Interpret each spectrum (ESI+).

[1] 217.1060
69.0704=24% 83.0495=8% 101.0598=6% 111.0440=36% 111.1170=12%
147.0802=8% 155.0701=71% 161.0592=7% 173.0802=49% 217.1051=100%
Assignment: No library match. Formula candidates: C10H17O5+ 0.90. If right, neutral C10H16O5, [M+H]+. If C10H17O5+: main product ions: 173.0802 C8H13O4+, 155.0701 C8H11O3+, 111.1170 C8H15+, 111.0440 C6H7O2+, 101.0598 C5H9O2+, 83.0495 C5H7O+, 69.0704 C5H9+. RT = 10.8 min

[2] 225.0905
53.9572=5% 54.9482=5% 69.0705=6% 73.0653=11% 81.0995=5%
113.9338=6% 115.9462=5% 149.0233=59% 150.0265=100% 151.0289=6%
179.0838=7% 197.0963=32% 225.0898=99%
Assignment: Ion formula C15H13O2+; adduct and structure open. This ion alone may not settle the call. Some main peaks are unassigned, so the spectrum may be mixed. RT = 10.8 min

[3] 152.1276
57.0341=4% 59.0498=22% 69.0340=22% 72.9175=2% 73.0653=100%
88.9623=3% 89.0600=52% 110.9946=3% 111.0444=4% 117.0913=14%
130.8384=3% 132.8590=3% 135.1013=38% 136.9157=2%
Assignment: [M+NH4]+ of C6H14O3, probably 2-(2-Ethoxyethoxy)ethanol, CCOCCOCCO. Likely class: Organooxygen compounds. RT = 10.8 min.
Fragment ions: 59.0498: C3H7O+ loss of C3H11NO2 | 69.0340: C4H5O+ loss of C2H13NO2 | 73.0653: C4H9O+ from *CCOCC | 89.0600: C4H9O2+ loss of C2H9NO | 117.0913: C6H13O2+ loss of H2O + NH3 | 135.1013: C6H15O3+ loss of NH3
Structure candidates for C6H14O3 [M+NH4]+, most likely first: 2-(2-Ethoxyethoxy)ethanol, CCOCCOCCO (77%) | none of these (23%)

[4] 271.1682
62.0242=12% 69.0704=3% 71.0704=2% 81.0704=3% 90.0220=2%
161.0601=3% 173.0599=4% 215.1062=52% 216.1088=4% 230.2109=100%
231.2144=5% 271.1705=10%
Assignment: Ion formula C18H23O2+; adduct and structure open. Some main peaks are unassigned, so the spectrum may be mixed. RT = 10.8 min

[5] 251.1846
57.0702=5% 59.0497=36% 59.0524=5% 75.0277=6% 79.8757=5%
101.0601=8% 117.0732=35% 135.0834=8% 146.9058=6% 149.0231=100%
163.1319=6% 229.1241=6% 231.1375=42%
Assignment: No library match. Formula: undetermined. Fragments with one fitting formula: 59.0497 C3H7O+, 57.0702 C4H9+. RT = 10.8 min

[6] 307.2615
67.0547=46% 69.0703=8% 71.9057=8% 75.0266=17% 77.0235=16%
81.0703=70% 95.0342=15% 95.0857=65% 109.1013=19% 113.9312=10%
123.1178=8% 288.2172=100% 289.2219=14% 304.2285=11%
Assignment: Ion formula C20H35O2+; adduct and structure open. RT = 10.9 min.
Fragment ions: 67.0547: C5H7+ | 69.0703: C5H9+ | 81.0703: C6H9+ | 95.0857: C7H11+ | 109.1013: C8H13+ | 123.1178: C9H15+

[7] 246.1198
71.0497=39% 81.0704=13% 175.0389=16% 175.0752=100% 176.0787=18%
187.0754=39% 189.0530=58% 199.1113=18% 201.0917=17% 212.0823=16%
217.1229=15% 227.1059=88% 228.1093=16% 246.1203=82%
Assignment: Best ion formula, uncertain: C15H17O3+. What was isolated is the M+1 isotope of that ion. RT = 10.9 min

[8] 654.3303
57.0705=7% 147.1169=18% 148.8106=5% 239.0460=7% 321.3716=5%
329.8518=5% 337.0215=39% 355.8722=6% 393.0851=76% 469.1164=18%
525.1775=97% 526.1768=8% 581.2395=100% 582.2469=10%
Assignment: Best ion formula, uncertain: C33H54NO8P2+. RT = 10.9 min

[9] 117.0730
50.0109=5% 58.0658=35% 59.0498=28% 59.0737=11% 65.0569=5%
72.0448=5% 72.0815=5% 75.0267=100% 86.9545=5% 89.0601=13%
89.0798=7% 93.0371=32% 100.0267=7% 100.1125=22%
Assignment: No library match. Formula: undetermined. Losses from the precursor: C3H6 to 75.0267. RT = 10.9 min

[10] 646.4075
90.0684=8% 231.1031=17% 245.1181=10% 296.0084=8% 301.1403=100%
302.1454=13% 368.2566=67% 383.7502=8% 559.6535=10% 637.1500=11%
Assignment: Best ion formula, uncertain: C40H56NO6+. This ion alone may not settle the call. Some main peaks are unassigned, so the spectrum may be mixed. RT = 10.9 min

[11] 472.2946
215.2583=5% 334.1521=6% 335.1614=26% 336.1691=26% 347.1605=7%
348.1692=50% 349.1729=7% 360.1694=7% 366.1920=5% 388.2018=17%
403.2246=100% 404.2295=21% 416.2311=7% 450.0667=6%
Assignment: Likely formula C30H37N3O2 ([M+H]+, ion C30H38N3O2+). RT = 10.9 min.
Fragment ions: 335.1614: C20H21N3O2+• | 336.1691: C20H22N3O2+ | 348.1692: C21H22N3O2+ | 360.1694: C22H22N3O2+ | 388.2018: C24H26N3O2+ loss of C6H12 | 403.2246: C25H29N3O2+•

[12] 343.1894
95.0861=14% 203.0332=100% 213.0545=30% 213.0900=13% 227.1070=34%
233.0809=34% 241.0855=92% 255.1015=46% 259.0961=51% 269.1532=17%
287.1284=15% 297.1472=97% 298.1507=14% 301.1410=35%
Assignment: Likely formula C21H26O4 ([M+H]+, ion C21H27O4+). RT = 11.0 min.
Fragment ions: 95.0861: C7H11+ | 203.0332: C11H7O4+ | 213.0545: C13H9O3+ | 213.0900: C14H13O2+ | 227.1070: C15H15O2+ | 233.0809: C13H13O4+ | 241.0855: C15H13O3+ | 255.1015: C16H15O3+ loss of C5H12O | 259.0961: C15H15O4+ loss of C6H12 | 269.1532: C18H21O2+ loss of C3H6O2 | 287.1284: C17H19O4+ loss of C4H8 | 297.1472: C19H21O3+ loss of C2H6O

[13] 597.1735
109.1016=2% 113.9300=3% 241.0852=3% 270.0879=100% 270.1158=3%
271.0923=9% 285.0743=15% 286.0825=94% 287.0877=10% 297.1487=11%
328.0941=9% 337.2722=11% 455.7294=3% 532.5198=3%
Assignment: Best ion formula, uncertain: C34H29O10+. RT = 11.0 min.
Fragment ions: 270.0879: C16H14O4+• | 286.0825: C16H14O5+• | 297.1487: C19H21O3+

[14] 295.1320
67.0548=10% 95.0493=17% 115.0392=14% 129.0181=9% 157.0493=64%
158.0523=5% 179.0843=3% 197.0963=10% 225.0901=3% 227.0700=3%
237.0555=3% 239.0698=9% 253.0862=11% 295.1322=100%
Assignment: Best ion formula, uncertain: C19H19O3+. This ion alone may not settle the call. RT = 11.0 min

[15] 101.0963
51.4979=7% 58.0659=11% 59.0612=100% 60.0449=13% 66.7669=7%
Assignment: Best ion formula, uncertain: C6H13O+. This scan alone may not settle the call. Some main peaks are unassigned, so the spectrum may be mixed. RT = 11.0 min

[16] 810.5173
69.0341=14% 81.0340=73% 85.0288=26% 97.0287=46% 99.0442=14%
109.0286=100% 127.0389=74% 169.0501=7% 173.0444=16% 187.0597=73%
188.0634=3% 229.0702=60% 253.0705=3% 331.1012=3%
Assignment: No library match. Formula: undetermined. Fragments with one fitting formula: 127.0389 C6H7O3+, 109.0286 C6H5O2+, 99.0442 C5H7O2+, 97.0287 C5H5O2+, 85.0288 C4H5O2+, 81.0340 C5H5O+, 69.0341 C4H5O+. RT = 11.0 min

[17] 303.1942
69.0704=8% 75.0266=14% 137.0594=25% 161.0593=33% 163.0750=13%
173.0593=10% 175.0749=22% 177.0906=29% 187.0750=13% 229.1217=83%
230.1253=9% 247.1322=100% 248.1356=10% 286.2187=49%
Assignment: Tentatively CCCC=CC=Cc1c(O)cc(CCC(C)C)c(O)c1C=O (C19H26O3, [M+H]+). RT = 11.0 min.
Fragment ions: 69.0704: C5H9+ | 137.0594: C8H9O2+ | 161.0593: C10H9O2+ | 163.0750: C10H11O2+ | 173.0593: C11H9O2+ | 175.0749: C11H11O2+ | 177.0906: C11H13O2+ | 187.0750: C12H11O2+ | 229.1217: C15H17O2+ loss of C4H10O | 247.1322: C15H19O3+ loss of C4H8
Structure candidates for C19H26O3 [M+H]+, most likely first: CCCC=CC=Cc1c(O)cc(CCC(C)C)c(O)c1C=O (59%) | none of these (41%)

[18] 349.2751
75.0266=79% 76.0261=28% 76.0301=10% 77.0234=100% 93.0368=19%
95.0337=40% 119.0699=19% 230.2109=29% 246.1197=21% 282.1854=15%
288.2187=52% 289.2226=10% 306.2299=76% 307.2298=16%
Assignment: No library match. Formula: undetermined. Losses from the precursor: C3H6 to 307.2298. Fragments with one fitting formula: 119.0699 C5H11O3+, 77.0234 C2H5O3+. RT = 11.0 min

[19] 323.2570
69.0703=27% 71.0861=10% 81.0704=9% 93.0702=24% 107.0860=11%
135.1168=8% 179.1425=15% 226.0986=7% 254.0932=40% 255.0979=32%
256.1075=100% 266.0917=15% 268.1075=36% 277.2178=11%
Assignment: Best ion formula, uncertain: C20H35O3+. Some main peaks are unassigned, so the spectrum may be mixed. RT = 11.0 min

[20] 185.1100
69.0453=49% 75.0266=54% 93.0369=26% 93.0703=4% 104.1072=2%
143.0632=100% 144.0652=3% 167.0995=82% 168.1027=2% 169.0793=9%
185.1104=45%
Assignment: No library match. Formula: undetermined. Losses from the precursor: H2O to 167.0995, C3H6 to 143.0632. Fragments with one fitting formula: 69.0453 C3H5N2+. RT = 11.0 min

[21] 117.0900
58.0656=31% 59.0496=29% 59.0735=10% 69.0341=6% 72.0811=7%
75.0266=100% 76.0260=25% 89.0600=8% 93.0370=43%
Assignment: Best ion formula, uncertain: C6H13O2+. This scan alone may not settle the call. Some main peaks are unassigned, so the spectrum may be mixed. RT = 11.0 min

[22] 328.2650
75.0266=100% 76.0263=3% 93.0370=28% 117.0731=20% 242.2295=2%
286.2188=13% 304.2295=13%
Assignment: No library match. Formula candidates: C19H38NOS+ 0.32. Losses from the precursor: C3H6 to 286.2188. RT = 11.1 min

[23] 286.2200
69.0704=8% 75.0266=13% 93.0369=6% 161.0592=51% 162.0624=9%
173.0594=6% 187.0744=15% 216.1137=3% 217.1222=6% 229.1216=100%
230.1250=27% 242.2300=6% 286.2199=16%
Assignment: Best ion formula, uncertain: C12H32NO6+. This ion alone may not settle the call. Some main peaks are unassigned, so the spectrum may be mixed. RT = 11.1 min

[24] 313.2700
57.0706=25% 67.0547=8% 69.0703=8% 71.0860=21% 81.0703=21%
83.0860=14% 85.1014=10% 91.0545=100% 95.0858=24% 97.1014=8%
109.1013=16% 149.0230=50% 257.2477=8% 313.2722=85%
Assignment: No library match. Formula: undetermined. Fragments with one fitting formula: 109.1013 C8H13+, 97.1014 C7H13+, 95.0858 C7H11+, 91.0545 C7H7+, 85.1014 C6H13+, 83.0860 C6H11+, 81.0703 C6H9+, 71.0860 C5H11+, 69.0703 C5H9+, 67.0547 C5H7+, 57.0706 C4H9+. Possible markers: 91.0545 (benzyl or tropylium). RT = 11.1 min

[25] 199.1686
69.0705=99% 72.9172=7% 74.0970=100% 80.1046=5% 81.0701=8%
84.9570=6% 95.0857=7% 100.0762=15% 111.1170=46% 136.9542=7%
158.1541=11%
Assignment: Likely formula C12H22O2 ([M+H]+, ion C12H23O2+). RT = 11.1 min.
Fragment ions: 69.0705: C5H9+ | 81.0701: C6H9+ | 95.0857: C7H11+ | 111.1170: C8H15+ loss of C4H8O2

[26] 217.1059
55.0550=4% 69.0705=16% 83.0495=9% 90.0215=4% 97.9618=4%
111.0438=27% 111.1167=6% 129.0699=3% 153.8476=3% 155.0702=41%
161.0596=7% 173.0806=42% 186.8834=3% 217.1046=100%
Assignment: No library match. Formula candidates: C10H17O5+ 0.82. If right, neutral C10H16O5, [M+H]+. If C10H17O5+: assigned ions: 173.0806 C8H13O4+, 155.0702 C8H11O3+, 111.1167 C8H15+, 111.0438 C6H7O2+, 83.0495 C5H7O+, 69.0705 C5H9+, 55.0550 C4H7+. RT = 11.1 min

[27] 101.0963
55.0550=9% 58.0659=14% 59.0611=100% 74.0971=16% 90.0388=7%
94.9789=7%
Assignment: Best ion formula, uncertain: C6H13O+. This scan alone may not settle the call. Some main peaks are unassigned, so the spectrum may be mixed. RT = 11.2 min

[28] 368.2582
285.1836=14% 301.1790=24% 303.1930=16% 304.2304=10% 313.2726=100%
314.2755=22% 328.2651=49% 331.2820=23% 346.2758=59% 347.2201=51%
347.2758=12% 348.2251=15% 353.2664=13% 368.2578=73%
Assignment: Best ion formula, uncertain: C24H34NO2+. This scan alone may not settle the call. Some main peaks are unassigned, so the spectrum may be mixed. RT = 11.2 min

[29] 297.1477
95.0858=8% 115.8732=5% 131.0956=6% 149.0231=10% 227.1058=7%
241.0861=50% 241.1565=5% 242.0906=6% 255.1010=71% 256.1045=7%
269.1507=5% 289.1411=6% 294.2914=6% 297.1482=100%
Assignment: Likely formula C19H20O3 ([M+H]+, ion C19H21O3+). Likely class: Coumarins and derivatives. RT = 11.2 min.
Fragment ions: 95.0858: C7H11+ | 149.0231: C8H5O3+ | 227.1058: C15H15O2+ loss of C4H6O | 241.0861: C15H13O3+ loss of C4H8 | 255.1010: C16H15O3+ loss of C3H6 | 297.1482: C19H21O3+ precursor
Structure candidates for C19H20O3 [M+H]+, most likely first: Dimethyl allyl xanthyletin, C=CC(C)(C)c1cc2cc3c(cc2oc1=O)OC(C)(C)C=C3 (9%) | exo-Dehydrochalepin, C=CC(C)(C)c1cc2cc3c(cc2oc1=O)OC(C(=C)C)C3 (4%) | none of these (87%)

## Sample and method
The study covers: Bacteria, Fungi
Instrument: Q Exactive Plus
Preparation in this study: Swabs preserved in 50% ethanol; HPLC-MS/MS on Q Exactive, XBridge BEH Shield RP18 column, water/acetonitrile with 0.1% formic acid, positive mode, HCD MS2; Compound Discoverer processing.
Material: building material coupon swab
Setting: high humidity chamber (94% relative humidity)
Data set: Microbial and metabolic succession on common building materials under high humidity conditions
Keywords: metabolomics, built environment
